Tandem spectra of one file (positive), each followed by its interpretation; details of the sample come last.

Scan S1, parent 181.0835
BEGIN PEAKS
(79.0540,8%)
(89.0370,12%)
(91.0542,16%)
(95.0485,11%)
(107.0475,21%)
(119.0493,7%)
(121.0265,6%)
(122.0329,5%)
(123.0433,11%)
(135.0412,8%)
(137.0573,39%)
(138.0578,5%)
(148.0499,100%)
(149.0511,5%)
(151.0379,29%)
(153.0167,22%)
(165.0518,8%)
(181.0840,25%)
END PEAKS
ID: Ranked ion formulas (unconfirmed): C10H13O3+ 0.41. Elutes at 3.3 min.

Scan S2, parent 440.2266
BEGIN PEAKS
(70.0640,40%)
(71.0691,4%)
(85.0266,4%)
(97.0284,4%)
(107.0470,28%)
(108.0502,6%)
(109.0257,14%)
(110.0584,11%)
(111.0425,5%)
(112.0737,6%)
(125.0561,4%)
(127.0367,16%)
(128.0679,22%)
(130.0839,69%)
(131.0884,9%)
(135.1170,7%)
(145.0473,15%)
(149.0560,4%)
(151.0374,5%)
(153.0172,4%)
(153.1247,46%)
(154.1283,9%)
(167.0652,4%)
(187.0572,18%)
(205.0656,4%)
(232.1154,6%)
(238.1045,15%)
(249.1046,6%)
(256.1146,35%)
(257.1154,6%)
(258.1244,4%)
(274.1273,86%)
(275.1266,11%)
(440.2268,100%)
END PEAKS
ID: Ranked ion formulas (unconfirmed): C22H34NO8+ 0.59. Assuming C22H34NO8+: peaks explained: 275.1266 C16H19O4+, 274.1273 C12H20NO6+, 256.1146 C12H18NO5+, 238.1045 C12H16NO4+, 232.1154 C10H18NO5+, 187.0572 C8H11O5+, 153.1247 C10H17O+, 153.0172 C7H5O4+, 151.0374 C8H7O3+, 145.0473 C6H9O4+, 135.1170 C10H15+, 127.0367 C6H7O3+, 111.0425 C6H7O2+, 109.0257 C6H5O2+, 107.0470 C7H7O+, 97.0284 C5H5O2+, 85.0266 C4H5O2+. Elutes at 3.4 min.

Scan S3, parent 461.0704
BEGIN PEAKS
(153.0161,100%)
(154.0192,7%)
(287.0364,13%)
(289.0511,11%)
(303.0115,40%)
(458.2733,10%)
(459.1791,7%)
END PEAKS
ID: Best ion formula, uncertain: C21H17O12+. Confidence 0.52. Elutes at 3.4 min.
Assigned peaks: 153.0161 = C7H5O4+; 287.0364 = C11H11O9+

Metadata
Source given for the study: food metagenome
Mass spectrometer: maXis
This injection: method: dilution 1x; material: Mediterranean Oregano Leaves
Dataset: GFOP - subsets - Qemistree
MassIVE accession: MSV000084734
